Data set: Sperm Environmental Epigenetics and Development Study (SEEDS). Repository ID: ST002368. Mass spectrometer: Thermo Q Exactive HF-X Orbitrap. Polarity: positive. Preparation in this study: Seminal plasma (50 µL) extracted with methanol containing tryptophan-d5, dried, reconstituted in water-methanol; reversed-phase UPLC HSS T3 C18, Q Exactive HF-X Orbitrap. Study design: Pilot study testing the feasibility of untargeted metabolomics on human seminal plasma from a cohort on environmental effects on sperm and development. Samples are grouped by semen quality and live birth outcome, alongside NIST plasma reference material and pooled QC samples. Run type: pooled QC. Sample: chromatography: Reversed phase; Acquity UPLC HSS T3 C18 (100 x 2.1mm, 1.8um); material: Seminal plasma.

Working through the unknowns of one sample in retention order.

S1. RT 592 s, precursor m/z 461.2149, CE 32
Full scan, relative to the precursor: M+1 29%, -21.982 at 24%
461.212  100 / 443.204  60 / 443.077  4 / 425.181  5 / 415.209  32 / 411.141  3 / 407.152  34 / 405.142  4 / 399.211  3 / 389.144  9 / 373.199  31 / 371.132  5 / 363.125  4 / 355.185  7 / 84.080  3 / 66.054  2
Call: Neutral losses: H2O to 443.204, CH2O2 to 415.209.

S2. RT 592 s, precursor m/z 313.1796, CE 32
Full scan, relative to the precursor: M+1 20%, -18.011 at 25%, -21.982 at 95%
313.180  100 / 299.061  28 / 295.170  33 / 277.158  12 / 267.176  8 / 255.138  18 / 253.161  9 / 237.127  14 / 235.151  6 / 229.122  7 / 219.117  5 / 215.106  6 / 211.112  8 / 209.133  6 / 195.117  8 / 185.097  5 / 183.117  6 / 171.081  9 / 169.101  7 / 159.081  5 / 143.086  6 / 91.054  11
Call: Neutral losses: H2O to 295.170, 2 H2O to 277.158. Fragments with one fitting formula: 143.086 C11H11+, 91.054 C7H7+. Often a marker: 91.054 (benzyl or tropylium); isomers are possible.

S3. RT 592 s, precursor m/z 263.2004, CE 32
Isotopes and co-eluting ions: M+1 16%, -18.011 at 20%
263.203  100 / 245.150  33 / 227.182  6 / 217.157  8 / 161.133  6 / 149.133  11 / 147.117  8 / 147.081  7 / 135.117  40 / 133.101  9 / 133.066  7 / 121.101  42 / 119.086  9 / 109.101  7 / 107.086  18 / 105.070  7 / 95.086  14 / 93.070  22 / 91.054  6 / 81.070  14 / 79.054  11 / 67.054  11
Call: Neutral losses: C2H6O to 217.157. Fragments with one fitting formula: 161.133 C12H17+, 149.133 C11H17+, 147.117 C11H15+, 135.117 C10H15+, 133.101 C10H13+, 121.101 C9H13+, 119.086 C9H11+, 109.101 C8H13+, 107.086 C8H11+, 105.070 C8H9+, 95.086 C7H11+, 93.070 C7H9+, 91.054 C7H7+, 81.070 C6H9+, 79.054 C6H7+, 67.054 C5H7+.

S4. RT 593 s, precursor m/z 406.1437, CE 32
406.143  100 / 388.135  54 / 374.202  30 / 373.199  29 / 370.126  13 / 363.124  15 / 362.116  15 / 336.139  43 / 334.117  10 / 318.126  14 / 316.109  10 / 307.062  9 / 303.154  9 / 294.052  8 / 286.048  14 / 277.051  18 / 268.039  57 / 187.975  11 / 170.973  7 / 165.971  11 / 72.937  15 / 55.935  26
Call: Reads as iron adduct ion (FeC17H33NO4Cl+).

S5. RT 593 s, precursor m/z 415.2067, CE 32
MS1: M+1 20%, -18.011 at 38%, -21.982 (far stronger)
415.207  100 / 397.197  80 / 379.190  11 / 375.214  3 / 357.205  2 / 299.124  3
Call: Neutral losses: H2O to 397.197.

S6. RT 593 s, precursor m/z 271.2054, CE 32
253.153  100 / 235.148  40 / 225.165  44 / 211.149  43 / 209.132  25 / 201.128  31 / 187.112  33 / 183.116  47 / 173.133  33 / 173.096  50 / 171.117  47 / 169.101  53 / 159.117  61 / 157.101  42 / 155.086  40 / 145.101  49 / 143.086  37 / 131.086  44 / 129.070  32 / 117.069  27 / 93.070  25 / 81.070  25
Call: Neutral losses: C2H6O to 225.165. Fragments with one fitting formula: 173.133 C13H17+, 171.117 C13H15+, 169.101 C13H13+, 159.117 C12H15+, 157.101 C12H13+, 155.086 C12H11+, 145.101 C11H13+, 143.086 C11H11+, 131.086 C10H11+, 129.070 C10H9+, 93.070 C7H9+, 81.070 C6H9+. The spectrum may be mixed.

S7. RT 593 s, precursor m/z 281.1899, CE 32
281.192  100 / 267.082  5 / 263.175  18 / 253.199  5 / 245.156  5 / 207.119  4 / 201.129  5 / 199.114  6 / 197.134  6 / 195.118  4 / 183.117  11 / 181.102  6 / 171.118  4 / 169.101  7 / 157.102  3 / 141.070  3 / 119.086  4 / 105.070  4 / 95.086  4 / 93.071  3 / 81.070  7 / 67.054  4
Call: The ion is C20H25O+. This ion alone may not settle the call. The spectrum may be mixed.
Fragment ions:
- 67.054 C5H7+
- 81.070 C6H9+
- 93.071 C7H9+
- 95.086 C7H11+
- 105.070 C8H9+
- 119.086 C9H11+
- 141.070 C11H9+
- 157.102 C12H13+
- 169.101 C13H13+
- 171.118 C13H15+
- 183.117 C14H15+
- 281.192 C20H25O+ precursor

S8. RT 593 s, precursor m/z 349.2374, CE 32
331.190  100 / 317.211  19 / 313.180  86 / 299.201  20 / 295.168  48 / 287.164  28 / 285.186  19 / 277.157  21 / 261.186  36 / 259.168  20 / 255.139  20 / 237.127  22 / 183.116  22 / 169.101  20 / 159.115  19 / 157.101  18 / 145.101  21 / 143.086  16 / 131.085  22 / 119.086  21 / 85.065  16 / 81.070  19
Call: Best ion formula, uncertain: C21H33O4+. The spectrum may be mixed.

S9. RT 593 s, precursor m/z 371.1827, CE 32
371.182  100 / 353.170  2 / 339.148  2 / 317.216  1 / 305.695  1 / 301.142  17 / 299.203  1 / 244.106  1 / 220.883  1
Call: Best ion formula, uncertain: C20H28NaO5+. This scan alone may not settle the call. The spectrum may be mixed.
Fragment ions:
- 301.142 C16H22NaO4+
- 371.182 C20H28NaO5+ precursor

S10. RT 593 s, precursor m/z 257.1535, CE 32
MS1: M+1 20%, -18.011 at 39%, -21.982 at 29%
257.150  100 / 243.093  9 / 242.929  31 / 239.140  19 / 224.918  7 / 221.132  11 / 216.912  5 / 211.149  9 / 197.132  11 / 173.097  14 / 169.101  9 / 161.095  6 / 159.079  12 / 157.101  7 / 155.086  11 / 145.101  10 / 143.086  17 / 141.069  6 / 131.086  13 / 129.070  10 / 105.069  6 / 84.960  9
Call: Neutral losses: 2 H2O to 221.132, CH2O2 to 211.149, C2H4O2 to 197.132. Fragments with one fitting formula: 155.086 C12H11+, 145.101 C11H13+, 143.086 C11H11+, 131.086 C10H11+, 129.070 C10H9+.

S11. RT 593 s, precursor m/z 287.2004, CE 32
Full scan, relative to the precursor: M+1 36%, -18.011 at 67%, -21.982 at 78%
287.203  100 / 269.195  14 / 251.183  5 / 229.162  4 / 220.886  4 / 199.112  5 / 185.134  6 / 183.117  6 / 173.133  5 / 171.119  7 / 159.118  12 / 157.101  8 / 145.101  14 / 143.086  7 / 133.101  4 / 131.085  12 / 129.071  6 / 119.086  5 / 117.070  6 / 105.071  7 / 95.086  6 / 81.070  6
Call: Fragments with one fitting formula: 145.101 C11H13+, 133.101 C10H13+, 131.085 C10H11+, 119.086 C9H11+, 117.070 C9H9+, 105.071 C8H9+, 95.086 C7H11+, 81.070 C6H9+.

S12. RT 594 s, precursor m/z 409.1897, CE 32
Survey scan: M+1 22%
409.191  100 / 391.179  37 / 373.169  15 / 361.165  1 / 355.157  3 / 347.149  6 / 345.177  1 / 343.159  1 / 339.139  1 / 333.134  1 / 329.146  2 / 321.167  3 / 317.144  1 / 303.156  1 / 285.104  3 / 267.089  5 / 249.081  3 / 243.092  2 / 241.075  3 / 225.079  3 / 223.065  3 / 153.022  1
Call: Reads as metal adduct ion.

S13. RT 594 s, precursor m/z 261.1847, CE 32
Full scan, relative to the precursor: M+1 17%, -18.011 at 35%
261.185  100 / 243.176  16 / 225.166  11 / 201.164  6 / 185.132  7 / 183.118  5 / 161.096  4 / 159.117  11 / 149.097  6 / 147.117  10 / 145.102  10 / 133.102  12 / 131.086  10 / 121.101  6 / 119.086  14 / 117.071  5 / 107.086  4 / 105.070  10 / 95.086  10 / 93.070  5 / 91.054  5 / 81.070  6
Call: The ion is C17H25O2+.
Fragment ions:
- 81.070 C6H9+
- 91.054 C7H7+
- 93.070 C7H9+
- 95.086 C7H11+
- 105.070 C8H9+
- 107.086 C8H11+
- 117.071 C9H9+
- 119.086 C9H11+
- 121.101 C9H13+
- 131.086 C10H11+
- 133.102 C10H13+
- 145.102 C11H13+
- 147.117 C11H15+
- 149.097 C10H13O+
- 159.117 C12H15+
- 161.096 C11H13O+
- 183.118 C14H15+
- 185.132 C14H17+
- 201.164 C15H21+
- 261.185 C17H25O2+ precursor

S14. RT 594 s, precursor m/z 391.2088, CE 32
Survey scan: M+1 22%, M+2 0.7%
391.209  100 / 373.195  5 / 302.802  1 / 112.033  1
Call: The ion is C20H32NaO6+. This scan alone may not settle the call.

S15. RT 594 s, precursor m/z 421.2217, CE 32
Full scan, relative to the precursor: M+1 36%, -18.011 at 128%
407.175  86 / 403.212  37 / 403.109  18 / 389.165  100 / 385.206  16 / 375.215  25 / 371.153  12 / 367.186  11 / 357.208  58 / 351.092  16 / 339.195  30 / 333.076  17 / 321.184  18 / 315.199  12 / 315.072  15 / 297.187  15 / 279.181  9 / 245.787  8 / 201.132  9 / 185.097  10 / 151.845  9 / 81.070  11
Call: Best ion formula, uncertain: C23H33O7+. This scan alone may not settle the call.

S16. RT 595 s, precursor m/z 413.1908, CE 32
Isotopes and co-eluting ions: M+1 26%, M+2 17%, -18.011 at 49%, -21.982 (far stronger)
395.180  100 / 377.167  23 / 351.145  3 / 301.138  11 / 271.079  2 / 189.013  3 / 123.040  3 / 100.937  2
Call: Neutral losses: H2O to 395.180.

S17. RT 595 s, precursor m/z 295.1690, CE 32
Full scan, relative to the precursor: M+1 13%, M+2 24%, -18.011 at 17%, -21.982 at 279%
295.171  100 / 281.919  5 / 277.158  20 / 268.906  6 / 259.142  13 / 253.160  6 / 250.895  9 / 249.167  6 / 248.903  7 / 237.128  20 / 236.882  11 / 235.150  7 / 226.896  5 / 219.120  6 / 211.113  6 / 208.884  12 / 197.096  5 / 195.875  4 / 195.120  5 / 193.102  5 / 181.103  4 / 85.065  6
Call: Best ion formula, uncertain: C20H23O2+.

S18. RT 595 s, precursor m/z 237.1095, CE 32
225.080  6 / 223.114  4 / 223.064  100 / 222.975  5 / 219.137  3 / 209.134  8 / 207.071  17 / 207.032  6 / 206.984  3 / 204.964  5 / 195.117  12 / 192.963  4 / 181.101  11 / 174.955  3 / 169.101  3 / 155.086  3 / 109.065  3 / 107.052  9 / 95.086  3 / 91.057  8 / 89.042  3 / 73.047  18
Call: Reads as siloxane background ion. The spectrum may be mixed.

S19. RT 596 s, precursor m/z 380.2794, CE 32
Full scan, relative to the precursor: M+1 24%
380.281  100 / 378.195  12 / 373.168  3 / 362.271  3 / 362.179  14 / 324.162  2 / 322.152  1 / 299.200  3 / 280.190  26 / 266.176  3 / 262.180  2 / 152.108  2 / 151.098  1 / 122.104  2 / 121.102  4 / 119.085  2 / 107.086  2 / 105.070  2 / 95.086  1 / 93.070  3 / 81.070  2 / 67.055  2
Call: Best ion formula, uncertain: C22H38NO4+. This scan alone may not settle the call.
Fragment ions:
- 67.055 C5H7+
- 81.070 C6H9+
- 93.070 C7H9+
- 95.086 C7H11+
- 105.070 C8H9+
- 107.086 C8H11+
- 119.085 C9H11+
- 121.102 C9H13+
- 152.108 C9H14NO+
- 262.180 C16H24NO2+
- 266.176 C15H24NO3+
- 280.190 C16H26NO3+
- 380.281 C22H38NO4+ precursor

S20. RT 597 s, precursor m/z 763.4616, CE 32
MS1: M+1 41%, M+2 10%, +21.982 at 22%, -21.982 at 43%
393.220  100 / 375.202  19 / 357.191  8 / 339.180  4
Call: The ion is C40H68NaO12+. This scan alone may not settle the call.
Structure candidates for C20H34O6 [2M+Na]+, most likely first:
- 0.30 TXB2, CCCCCC(O)C=CC1OC(O)CC(O)C1CC=CCCCC(=O)O
- 0.09 19R-Hydroxy-PGE1, CC(O)CCCC(O)C=CC1C(O)CC(=O)C1CCCCCCC(=O)O
- 0.61 other
Fragment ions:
- 357.191 C18H29O7+
- 375.202 C18H31O8+

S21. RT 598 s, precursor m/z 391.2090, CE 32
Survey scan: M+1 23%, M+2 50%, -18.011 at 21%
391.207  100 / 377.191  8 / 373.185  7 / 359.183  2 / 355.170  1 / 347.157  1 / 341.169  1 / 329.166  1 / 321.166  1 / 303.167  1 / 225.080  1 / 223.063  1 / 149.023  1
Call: The ion is C20H32NaO6+. This scan alone may not settle the call.

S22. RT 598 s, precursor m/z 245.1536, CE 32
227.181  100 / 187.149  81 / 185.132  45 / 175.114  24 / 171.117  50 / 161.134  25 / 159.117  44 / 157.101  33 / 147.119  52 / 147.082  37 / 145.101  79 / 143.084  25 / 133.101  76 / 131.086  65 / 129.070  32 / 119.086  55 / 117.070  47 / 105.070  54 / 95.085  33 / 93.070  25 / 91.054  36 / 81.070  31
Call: The ion is C16H21O2+. The spectrum may be mixed.
Fragment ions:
- 81.070 C6H9+
- 91.054 C7H7+
- 93.070 C7H9+
- 95.085 C7H11+
- 105.070 C8H9+
- 117.070 C9H9+
- 119.086 C9H11+
- 129.070 C10H9+
- 131.086 C10H11+
- 133.101 C10H13+
- 145.101 C11H13+
- 157.101 C12H13+
- 159.117 C12H15+
- 171.117 C13H15+
- 185.132 C14H17+
- 187.149 C14H19+
